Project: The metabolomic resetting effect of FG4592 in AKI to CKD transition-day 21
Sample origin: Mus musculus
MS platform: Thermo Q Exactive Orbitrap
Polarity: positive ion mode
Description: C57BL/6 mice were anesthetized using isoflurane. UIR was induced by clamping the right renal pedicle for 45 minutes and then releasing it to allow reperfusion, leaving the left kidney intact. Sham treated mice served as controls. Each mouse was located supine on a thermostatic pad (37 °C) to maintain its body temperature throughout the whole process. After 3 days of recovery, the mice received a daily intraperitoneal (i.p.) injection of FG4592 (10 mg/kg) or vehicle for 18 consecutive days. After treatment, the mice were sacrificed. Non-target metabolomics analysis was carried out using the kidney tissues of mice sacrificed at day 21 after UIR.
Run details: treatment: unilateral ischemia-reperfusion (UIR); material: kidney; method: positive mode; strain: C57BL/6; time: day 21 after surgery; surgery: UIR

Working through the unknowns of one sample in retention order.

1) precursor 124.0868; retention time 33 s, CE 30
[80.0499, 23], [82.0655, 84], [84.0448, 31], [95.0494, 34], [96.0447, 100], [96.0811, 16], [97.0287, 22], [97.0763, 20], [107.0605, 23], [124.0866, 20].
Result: Tentative composition C6H10N3+.

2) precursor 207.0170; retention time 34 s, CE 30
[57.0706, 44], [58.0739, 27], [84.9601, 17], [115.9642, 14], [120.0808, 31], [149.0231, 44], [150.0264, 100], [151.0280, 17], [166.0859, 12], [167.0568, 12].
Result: By mass alone: 149.0231 C8H5O3+.

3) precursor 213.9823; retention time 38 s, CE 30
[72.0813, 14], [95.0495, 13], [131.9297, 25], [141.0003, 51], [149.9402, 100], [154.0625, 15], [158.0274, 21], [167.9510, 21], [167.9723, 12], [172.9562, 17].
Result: Not annotated. The spectrum may be mixed.
